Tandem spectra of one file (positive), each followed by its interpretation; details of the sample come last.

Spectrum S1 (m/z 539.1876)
vs [over 50%]	175.0365 [C8H8NaO3+], 539.1879 [precursor]
w [up to 5%]	176.0403, 491.1658
Result: Best ion formula, uncertain: C27H32NaO10+. Confidence 0.67. Retention time: 2.7 min.
Ranked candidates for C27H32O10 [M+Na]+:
- COc1cc(C(O)C(CO)Oc2ccc(C(O)C(CO)c3ccc(O)c(OC)c3)cc2OC)ccc1O (0.29)
- not listed (0.71)

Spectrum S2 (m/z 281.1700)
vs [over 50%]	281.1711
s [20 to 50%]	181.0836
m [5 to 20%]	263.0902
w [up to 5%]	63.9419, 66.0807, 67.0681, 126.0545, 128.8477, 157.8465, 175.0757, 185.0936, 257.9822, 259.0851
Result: Best ion formula, uncertain: C11H25N2O6+. May be an in-source fragment. Retention time: 2.7 min.

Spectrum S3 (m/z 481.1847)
vs [over 50%]	137.0596 [C8H9O2+]
m [5 to 20%]	265.0856 [C17H13O3+], 285.1121 [C17H17O4+], 297.1119 [C18H17O4+], 315.1224 [C18H19O5+]
w [up to 5%]	138.0633, 161.0599, 167.0700
Result: Best ion formula, uncertain: C27H29O8+. Confidence 0.86. Retention time: 2.7 min.

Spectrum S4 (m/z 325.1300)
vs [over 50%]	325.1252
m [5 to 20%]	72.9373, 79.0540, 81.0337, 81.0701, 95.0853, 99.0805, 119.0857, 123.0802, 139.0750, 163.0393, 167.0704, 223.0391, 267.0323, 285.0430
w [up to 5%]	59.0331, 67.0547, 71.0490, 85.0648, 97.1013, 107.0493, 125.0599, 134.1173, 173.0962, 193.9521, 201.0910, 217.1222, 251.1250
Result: Formula candidates: C15H22N2O4P+, score 0.11. Fragments with one fitting formula: 167.0704 C9H11O3+, 134.1173 C6H16NO2+, 125.0599 C7H9O2+, 123.0802 C8H11O+, 119.0857 C9H11+, 107.0493 C7H7O+, 99.0805 C6H11O+, 97.1013 C7H13+, 95.0853 C7H11+, 85.0648 C5H9O+, 81.0701 C6H9+, 81.0337 C5H5O+, 79.0540 C6H7+, 71.0490 C4H7O+, 67.0547 C5H7+. Retention time: 2.9 min.

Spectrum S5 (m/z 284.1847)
vs [over 50%]	96.0443 [C5H6NO+], 284.1852 [precursor]
m [5 to 20%]	69.0702 [C5H9+], 171.1377 [C10H19O2+], 252.1592 [C14H22NO3+ (loss of CH4O)]
w [up to 5%]	71.0857 [C5H11+], 93.0699, 99.0804 [C6H11O+], 139.1118 [C9H15O+], 253.0842
Result: Best ion formula, uncertain: C15H26NO4+. Confidence 0.78. Retention time: 2.7 min.

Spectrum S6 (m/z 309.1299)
vs [over 50%]	309.1302 [precursor]
m [5 to 20%]	131.0491 [C9H7O+], 147.0442 [C9H7O2+], 179.0705 [C10H11O3+], 245.1172, 263.0890 [C12H16NaO5+ (loss of C2H6O)], 291.1201 [C14H20NaO5+ (loss of H2O)]
w [up to 5%]	67.0546 [C5H7+], 72.0717, 81.0700 [C6H9+], 105.0694 [C8H9+], 113.0965 [C7H13O+], 121.1024, 123.0804 [C8H11O+], 135.0809 [C9H11O+], 145.9016, 151.0381 [C8H7O3+], 263.1243
Result: The ion is C14H22NaO6+. This scan alone may not settle the call. Confidence 0.90. Retention time: 2.8 min.

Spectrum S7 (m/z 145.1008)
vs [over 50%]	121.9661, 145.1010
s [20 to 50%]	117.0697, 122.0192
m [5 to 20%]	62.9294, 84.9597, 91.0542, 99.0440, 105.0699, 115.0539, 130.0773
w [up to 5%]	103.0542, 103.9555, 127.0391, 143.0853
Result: Best ion formula, uncertain: C11H13+. May be an in-source fragment. Retention time: 2.7 min.

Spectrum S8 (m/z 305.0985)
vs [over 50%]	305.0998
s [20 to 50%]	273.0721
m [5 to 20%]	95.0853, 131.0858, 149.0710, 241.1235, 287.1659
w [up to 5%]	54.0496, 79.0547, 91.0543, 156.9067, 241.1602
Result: Best ion formula, uncertain: C14H18NaO6+. This scan alone may not settle the call. Retention time: 2.9 min.

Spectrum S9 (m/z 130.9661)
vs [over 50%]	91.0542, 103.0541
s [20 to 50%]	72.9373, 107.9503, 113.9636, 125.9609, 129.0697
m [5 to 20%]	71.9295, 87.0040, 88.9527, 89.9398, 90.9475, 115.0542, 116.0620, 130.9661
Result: Likely inorganic or metal-containing ion. Confidence 0.80. Retention time: 2.7 min.

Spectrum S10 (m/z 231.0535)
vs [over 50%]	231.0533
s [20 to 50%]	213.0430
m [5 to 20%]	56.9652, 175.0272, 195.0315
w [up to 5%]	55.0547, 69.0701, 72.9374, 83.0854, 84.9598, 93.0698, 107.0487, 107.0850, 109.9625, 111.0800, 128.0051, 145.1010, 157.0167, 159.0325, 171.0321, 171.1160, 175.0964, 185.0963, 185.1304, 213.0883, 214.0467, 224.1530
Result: Likely metal adduct ion. Confidence 0.95. Retention time: 2.7 min.

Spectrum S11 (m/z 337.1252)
vs [over 50%]	232.0704 [C11H13NaO4+•], 320.1487, 337.1251 [precursor]
s [20 to 50%]	96.0444, 305.0995 [C14H18NaO6+ (loss of CH4O)]
m [5 to 20%]	83.0857 [C6H11+], 97.1012 [C7H13+], 107.0854 [C8H11+], 125.0960 [C8H13O+], 291.1203 [C14H20NaO5+ (loss of CH2O2)], 302.1407, 319.1510
w [up to 5%]	59.0887
Result: Best ion formula, uncertain: C15H22NaO7+. Confidence 0.66. Retention time: 2.9 min.
Ranked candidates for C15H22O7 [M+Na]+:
- COc1cc(C=CCO)cc(OC)c1OC(CO)C(O)CO (in silico) (0.11)
- not listed (0.89)

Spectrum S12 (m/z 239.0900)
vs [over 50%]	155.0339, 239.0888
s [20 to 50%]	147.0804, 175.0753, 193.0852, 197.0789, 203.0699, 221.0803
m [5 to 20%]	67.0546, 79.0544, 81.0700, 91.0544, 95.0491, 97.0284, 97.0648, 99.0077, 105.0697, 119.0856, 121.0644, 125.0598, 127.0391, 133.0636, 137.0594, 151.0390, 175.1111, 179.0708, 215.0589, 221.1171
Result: Formula candidates: C6H16N4O4P+, score 0.08. Precursor loses H2O to 221.0803, 2 H2O to 203.0699, CH2O2 to 193.0852, CH2O2 + H2O to 175.0753. Fragments with one fitting formula: 155.0339 C7H7O4+, 127.0391 C6H7O3+, 125.0598 C7H9O2+, 121.0644 C8H9O+, 119.0856 C9H11+, 105.0697 C8H9+, 99.0077 C4H3O3+, 97.0648 C6H9O+, 97.0284 C5H5O2+, 95.0491 C6H7O+, 91.0544 C7H7+, 81.0700 C6H9+, 79.0544 C6H7+, 67.0546 C5H7+. Retention time: 2.7 min.

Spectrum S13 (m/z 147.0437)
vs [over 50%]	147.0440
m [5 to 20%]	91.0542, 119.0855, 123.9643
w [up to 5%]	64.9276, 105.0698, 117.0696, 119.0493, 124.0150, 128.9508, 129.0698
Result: The ion is C9H7O2+. Retention time: 2.9 min.

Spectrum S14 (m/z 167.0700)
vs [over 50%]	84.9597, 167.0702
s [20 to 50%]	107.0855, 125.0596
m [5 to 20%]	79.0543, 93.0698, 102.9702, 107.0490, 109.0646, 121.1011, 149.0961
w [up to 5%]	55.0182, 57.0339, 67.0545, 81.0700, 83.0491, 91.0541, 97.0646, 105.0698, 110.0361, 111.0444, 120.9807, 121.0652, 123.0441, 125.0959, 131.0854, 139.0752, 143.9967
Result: Ion C9H11O3+, likely [M+H]+ of C9H10O3; structure open. Retention time: 2.7 min.

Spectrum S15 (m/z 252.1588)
vs [over 50%]	96.0443 [C5H6NO+], 252.1591 [precursor]
m [5 to 20%]	69.0701 [C5H9+], 93.0699 [C7H9+], 139.1116 [C9H15O+], 179.0701 [C10H11O3+ (loss of C4H11N)]
w [up to 5%]	55.0547 [C4H7+], 79.0544, 81.0700 [C6H9+], 83.0492 [C5H7O+], 95.0855, 97.0647, 97.1011 [C7H13+], 157.1221 [C9H17O2+ (loss of C5H5NO)], 235.0942
Result: Ion C14H22NO3+, likely [M+H]+ of C14H21NO3; structure open. Confidence 0.85. Retention time: 2.7 min.

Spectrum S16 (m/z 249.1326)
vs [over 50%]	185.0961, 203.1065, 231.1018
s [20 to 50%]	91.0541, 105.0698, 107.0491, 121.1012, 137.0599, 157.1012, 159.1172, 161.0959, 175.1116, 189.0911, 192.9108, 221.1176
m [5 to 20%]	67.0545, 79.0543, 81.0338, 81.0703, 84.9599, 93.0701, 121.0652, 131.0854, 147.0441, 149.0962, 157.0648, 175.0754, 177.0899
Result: The ion is C11H21O6+. This ion alone may not settle the call. Retention time: 2.8 min.

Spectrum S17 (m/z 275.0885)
vs [over 50%]	275.0883 [precursor]
s [20 to 50%]	119.0854 [C9H11+], 137.0962 [C9H13O+]
m [5 to 20%]	95.0858 [C7H11+], 147.0805 [C10H11O+], 160.0971, 165.0907 [C10H13O2+], 213.0858, 253.0367, 257.0770
w [up to 5%]	63.8919, 67.0544 [C5H7+], 91.0540 [C7H7+], 93.0699 [C7H9+], 101.0233 [C4H5O3+], 169.1014, 176.9855, 201.1115, 202.0186
Result: Best ion formula, uncertain: C13H16NaO5+. Confidence 0.61. Retention time: 2.7 min.

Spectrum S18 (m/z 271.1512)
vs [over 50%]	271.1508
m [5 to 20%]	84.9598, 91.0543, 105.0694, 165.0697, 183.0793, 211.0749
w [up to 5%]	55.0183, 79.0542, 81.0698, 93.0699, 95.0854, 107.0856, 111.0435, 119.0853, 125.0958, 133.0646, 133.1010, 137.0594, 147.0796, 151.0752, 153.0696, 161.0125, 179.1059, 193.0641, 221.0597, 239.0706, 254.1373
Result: Likely inorganic or metal-containing ion. This scan alone may not settle the call. Confidence 0.78. Retention time: 2.8 min.

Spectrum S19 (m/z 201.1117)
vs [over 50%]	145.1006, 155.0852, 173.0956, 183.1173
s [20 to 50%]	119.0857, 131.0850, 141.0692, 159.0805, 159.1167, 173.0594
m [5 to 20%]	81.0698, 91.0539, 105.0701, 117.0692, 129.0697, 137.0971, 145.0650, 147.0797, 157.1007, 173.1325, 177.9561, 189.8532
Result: Best ion formula, uncertain: C10H17O4+. May be an in-source fragment. Retention time: 2.8 min.

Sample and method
Mass spectrometer: Q Exactive
Preparation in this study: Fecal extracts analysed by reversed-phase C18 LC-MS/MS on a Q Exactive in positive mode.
Run type: medium control
Title: ONR Primary - Rat - fecal
Keywords: ONR, Stool, metabolomics, sleep, GNPS
Repository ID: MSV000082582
